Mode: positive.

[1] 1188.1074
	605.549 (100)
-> Tentative composition C74H148NaO8+. Another ion of the same compound would help confirm this. Much of the strong signal is not assigned to this ion. RT = 8.2 min Energy setting: 40.

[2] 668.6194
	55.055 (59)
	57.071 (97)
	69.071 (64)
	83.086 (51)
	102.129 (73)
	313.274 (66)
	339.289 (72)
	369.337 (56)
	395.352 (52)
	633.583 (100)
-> The ion is C41H82NO5+. Likely class: Glycerolipids. RT = 8.3 min Energy setting: 40.
Assigned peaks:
  m/z 55.055 C4H7+
  m/z 57.071 C4H9+
  m/z 69.071 C5H9+
  m/z 83.086 C6H11+

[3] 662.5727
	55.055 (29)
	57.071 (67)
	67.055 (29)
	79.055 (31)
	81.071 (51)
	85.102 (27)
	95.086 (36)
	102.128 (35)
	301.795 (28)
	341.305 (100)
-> The ion is C41H76NO5+. Likely class: Glycerolipids. RT = 8.6 min Energy setting: 40.
Assigned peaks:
  m/z 55.055 C4H7+
  m/z 57.071 C4H9+
  m/z 67.055 C5H7+
  m/z 79.055 C6H7+
  m/z 81.071 C6H9+
  m/z 85.102 C6H13+
  m/z 95.086 C7H11+

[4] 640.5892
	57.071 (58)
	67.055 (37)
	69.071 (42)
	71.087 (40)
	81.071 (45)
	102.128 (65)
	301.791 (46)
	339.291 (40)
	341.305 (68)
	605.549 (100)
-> The ion is C39H78NO5+. RT = 8.6 min Energy setting: 40.
Assigned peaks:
  m/z 57.071 C4H9+
  m/z 67.055 C5H7+
  m/z 69.071 C5H9+
  m/z 71.087 C5H11+
  m/z 81.071 C6H9+
  m/z 339.291 C21H39O3+

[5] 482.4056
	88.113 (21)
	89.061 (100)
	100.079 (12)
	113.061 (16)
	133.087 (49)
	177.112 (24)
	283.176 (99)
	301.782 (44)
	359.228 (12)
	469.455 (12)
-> The ion is C25H56NO7+. RT = 8.7 min Energy setting: 40.

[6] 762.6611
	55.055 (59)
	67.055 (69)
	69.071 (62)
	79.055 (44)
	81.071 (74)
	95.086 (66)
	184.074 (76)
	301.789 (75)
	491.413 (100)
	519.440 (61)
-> Fragments with one fitting formula: 95.086 C7H11+, 81.071 C6H9+, 79.055 C6H7+, 69.071 C5H9+, 67.055 C5H7+. RT = 8.8 min Energy setting: 40.

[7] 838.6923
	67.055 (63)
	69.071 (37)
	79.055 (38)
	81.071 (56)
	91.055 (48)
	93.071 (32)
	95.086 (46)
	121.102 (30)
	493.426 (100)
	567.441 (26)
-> The ion is C53H92NO6+. Likely class: Glycerolipids. RT = 8.9 min Energy setting: 40.
Assigned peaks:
  m/z 67.055 C5H7+
  m/z 69.071 C5H9+
  m/z 79.055 C6H7+
  m/z 81.071 C6H9+
  m/z 91.055 C7H7+
  m/z 93.071 C7H9+
  m/z 95.086 C7H11+
  m/z 121.102 C9H13+

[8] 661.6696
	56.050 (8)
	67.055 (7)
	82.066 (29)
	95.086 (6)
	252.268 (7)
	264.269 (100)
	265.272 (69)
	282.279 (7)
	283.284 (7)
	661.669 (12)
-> Tentative composition C44H86NO2+. What was isolated is the M+1 isotope of that ion. RT = 9.0 min Energy setting: 40.

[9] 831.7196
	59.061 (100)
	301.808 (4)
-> Tentative composition C51H95N2O6+. Another ion of the same compound would help confirm this. RT = 9.3 min Energy setting: 40.
Assigned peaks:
  m/z 59.061 C2H7N2+

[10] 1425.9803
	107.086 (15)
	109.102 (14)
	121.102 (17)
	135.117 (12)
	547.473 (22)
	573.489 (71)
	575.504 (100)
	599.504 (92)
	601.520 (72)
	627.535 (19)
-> The ion is C79H143O17P2+. Much of the strong signal is not assigned to this ion. RT = 9.4 min Energy setting: 40.

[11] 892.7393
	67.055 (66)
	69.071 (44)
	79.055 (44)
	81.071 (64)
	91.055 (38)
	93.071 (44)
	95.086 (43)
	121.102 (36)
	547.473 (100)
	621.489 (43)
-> The ion is C57H98NO6+. Likely class: Glycerolipids. RT = 9.5 min Energy setting: 40.
Assigned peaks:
  m/z 67.055 C5H7+
  m/z 69.071 C5H9+
  m/z 79.055 C6H7+
  m/z 81.071 C6H9+
  m/z 91.055 C7H7+
  m/z 93.071 C7H9+
  m/z 95.086 C7H11+
  m/z 121.102 C9H13+

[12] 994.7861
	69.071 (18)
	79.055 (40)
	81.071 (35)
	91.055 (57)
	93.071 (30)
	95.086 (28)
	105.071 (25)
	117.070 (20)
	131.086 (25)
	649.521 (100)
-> The ion is C65H104NO6+. Likely class: Glycerolipids. RT = 9.7 min Energy setting: 40.
Assigned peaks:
  m/z 69.071 C5H9+
  m/z 79.055 C6H7+
  m/z 81.071 C6H9+
  m/z 91.055 C7H7+
  m/z 93.071 C7H9+
  m/z 95.086 C7H11+
  m/z 105.071 C8H9+
  m/z 117.070 C9H9+
  m/z 131.086 C10H11+

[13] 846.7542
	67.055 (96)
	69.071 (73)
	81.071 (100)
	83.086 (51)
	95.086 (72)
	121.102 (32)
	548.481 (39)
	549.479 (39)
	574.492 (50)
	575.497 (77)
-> Tentative composition C53H100NO6+. A better scan would help confirm this. RT = 9.7 min Energy setting: 40.
Assigned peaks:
  m/z 67.055 C5H7+
  m/z 69.071 C5H9+
  m/z 81.071 C6H9+
  m/z 83.086 C6H11+
  m/z 95.086 C7H11+
  m/z 121.102 C9H13+
  m/z 549.479 C34H63NO4+•

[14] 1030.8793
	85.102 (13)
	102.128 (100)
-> Tentative composition C67H116NO6+. The call may need more than this one scan. RT = 10.0 min Energy setting: 40.
Assigned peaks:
  m/z 85.102 C6H13+

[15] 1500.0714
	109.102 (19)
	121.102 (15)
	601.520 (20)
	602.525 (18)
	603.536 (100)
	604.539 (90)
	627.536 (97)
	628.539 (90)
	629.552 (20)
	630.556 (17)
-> The ion is C83H154NO17P2+. What was isolated is the M+1 isotope of that ion. RT = 10.1 min Energy setting: 40.

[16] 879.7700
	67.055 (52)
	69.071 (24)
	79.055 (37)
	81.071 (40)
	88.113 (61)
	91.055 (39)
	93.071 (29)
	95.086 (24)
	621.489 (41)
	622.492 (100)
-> Fragments with one fitting formula: 95.086 C7H11+, 93.071 C7H9+, 91.055 C7H7+, 88.113 C5H14N+, 81.071 C6H9+, 79.055 C6H7+, 69.071 C5H9+, 67.055 C5H7+. RT = 10.4 min Energy setting: 40.

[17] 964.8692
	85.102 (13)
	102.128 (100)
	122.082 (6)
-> Tentative composition C63H114NO5+. Another ion of the same compound would help confirm this. RT = 10.5 min Energy setting: 40.
Assigned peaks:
  m/z 85.102 C6H13+
  m/z 102.128 C6H16N+
  m/z 122.082 C4H12NO3+

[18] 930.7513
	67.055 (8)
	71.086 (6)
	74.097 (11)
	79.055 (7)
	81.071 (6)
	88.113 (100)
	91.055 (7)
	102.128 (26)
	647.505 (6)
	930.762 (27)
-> Fragments with one fitting formula: 102.128 C6H16N+, 91.055 C7H7+, 88.113 C5H14N+, 81.071 C6H9+, 79.055 C6H7+, 74.097 C4H12N+, 71.086 C5H11+, 67.055 C5H7+. The spectrum may be mixed. RT = 10.5 min Energy setting: 40.

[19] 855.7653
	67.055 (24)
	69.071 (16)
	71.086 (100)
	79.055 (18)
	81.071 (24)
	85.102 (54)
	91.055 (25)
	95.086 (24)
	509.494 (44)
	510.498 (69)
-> Tentative composition C55H100NO5+. RT = 10.5 min Energy setting: 40.

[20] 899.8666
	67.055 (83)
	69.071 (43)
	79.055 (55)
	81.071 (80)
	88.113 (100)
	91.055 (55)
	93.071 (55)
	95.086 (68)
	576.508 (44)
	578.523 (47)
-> Fragments with one fitting formula: 95.086 C7H11+, 93.071 C7H9+, 91.055 C7H7+, 88.113 C5H14N+, 81.071 C6H9+, 79.055 C6H7+, 69.071 C5H9+, 67.055 C5H7+. The spectrum may be mixed. RT = 10.5 min Energy setting: 40.

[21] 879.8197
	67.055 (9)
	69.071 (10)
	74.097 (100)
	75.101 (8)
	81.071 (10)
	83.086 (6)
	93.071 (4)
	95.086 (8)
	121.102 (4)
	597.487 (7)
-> Tentative composition C55H108NO6+. What was isolated is the M+1 isotope of that ion. The spectrum may be mixed. RT = 10.5 min Energy setting: 40.

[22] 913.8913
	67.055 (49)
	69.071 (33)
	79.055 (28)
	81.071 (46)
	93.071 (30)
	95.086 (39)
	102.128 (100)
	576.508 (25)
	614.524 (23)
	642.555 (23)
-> Fragments with one fitting formula: 102.128 C6H16N+, 95.086 C7H11+, 93.071 C7H9+, 81.071 C6H9+, 79.055 C6H7+, 69.071 C5H9+, 67.055 C5H7+. The spectrum may be mixed. RT = 10.5 min Energy setting: 40.

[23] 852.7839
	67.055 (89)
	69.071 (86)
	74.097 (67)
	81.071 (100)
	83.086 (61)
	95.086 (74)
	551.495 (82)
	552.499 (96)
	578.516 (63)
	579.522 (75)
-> Fragments with one fitting formula: 95.086 C7H11+, 83.086 C6H11+, 81.071 C6H9+, 74.097 C4H12N+, 69.071 C5H9+, 67.055 C5H7+. RT = 10.5 min Energy setting: 40.

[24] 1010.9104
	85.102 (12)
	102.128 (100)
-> Tentative composition C65H120NO6+. The call may need more than this one scan. RT = 10.8 min Energy setting: 40.
Assigned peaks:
  m/z 85.102 C6H13+

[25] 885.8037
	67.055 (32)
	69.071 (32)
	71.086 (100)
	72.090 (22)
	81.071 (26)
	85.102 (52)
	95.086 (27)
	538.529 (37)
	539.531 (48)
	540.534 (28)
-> Fragments with one fitting formula: 95.086 C7H11+, 85.102 C6H13+, 81.071 C6H9+, 71.086 C5H11+, 69.071 C5H9+, 67.055 C5H7+. RT = 10.9 min Energy setting: 40.

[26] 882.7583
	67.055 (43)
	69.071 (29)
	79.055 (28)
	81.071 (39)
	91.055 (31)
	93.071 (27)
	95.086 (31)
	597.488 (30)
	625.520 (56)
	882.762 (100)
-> Tentative composition C55H102NaO6+. The spectrum may be mixed. RT = 11.0 min Energy setting: 40.

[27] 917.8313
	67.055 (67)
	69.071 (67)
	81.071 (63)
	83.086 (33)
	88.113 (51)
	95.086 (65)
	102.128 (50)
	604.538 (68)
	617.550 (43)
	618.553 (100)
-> Tentative composition C57H109N2O6+. Another ion of the same compound would help confirm this. RT = 11.0 min Energy setting: 40.
Assigned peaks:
  m/z 67.055 C5H7+
  m/z 69.071 C5H9+
  m/z 81.071 C6H9+
  m/z 83.086 C6H11+
  m/z 88.113 C5H14N+
  m/z 95.086 C7H11+
  m/z 102.128 C6H16N+
  m/z 617.550 C35H73N2O6+

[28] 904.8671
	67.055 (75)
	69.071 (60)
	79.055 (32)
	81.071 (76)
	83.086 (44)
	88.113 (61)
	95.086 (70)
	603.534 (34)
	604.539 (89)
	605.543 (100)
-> Fragments with one fitting formula: 95.086 C7H11+, 88.113 C5H14N+, 83.086 C6H11+, 81.071 C6H9+, 79.055 C6H7+, 69.071 C5H9+, 67.055 C5H7+. The spectrum may be mixed. RT = 11.1 min Energy setting: 40.

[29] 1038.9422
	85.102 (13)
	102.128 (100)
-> Fragments with one fitting formula: 102.128 C6H16N+, 85.102 C6H13+. RT = 11.2 min Energy setting: 40.

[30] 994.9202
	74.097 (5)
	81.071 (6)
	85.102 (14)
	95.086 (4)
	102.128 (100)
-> Fragments with one fitting formula: 102.128 C6H16N+, 85.102 C6H13+, 81.071 C6H9+. RT = 11.2 min Energy setting: 40.

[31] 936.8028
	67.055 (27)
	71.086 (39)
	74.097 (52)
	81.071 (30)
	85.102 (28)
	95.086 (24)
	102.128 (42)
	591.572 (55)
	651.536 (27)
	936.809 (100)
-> Fragments with one fitting formula: 102.128 C6H16N+, 95.086 C7H11+, 85.102 C6H13+, 81.071 C6H9+, 74.097 C4H12N+, 71.086 C5H11+, 67.055 C5H7+. The spectrum may be mixed. RT = 11.3 min Energy setting: 40.

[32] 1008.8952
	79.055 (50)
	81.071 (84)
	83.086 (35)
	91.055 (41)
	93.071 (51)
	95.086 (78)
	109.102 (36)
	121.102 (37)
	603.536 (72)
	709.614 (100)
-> The ion is C65H118NO6+. RT = 11.5 min Energy setting: 40.
Assigned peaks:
  m/z 79.055 C6H7+
  m/z 81.071 C6H9+
  m/z 83.086 C6H11+
  m/z 91.055 C7H7+
  m/z 93.071 C7H9+
  m/z 95.086 C7H11+
  m/z 109.102 C8H13+
  m/z 121.102 C9H13+

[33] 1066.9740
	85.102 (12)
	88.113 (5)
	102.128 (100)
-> Fragments with one fitting formula: 102.128 C6H16N+, 88.113 C5H14N+, 85.102 C6H13+. RT = 11.5 min Energy setting: 40.

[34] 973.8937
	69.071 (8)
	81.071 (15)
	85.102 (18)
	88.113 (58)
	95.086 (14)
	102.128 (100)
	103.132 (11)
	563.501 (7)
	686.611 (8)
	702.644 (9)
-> Fragments with one fitting formula: 102.128 C6H16N+, 95.086 C7H11+, 88.113 C5H14N+, 85.102 C6H13+, 81.071 C6H9+, 69.071 C5H9+. RT = 11.7 min Energy setting: 40.

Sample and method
Organism: Homo sapiens; Rickettsia parkeri
Mass spectrometer: Thermo Q Exactive HF hybrid Orbitrap
Study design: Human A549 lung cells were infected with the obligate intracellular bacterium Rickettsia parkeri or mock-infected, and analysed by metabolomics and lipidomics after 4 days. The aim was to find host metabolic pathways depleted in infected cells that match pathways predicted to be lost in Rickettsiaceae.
Strain: A549
Time: 4 days
Treatment: Rickettsia parkeri infection
Material: A549 cells
Data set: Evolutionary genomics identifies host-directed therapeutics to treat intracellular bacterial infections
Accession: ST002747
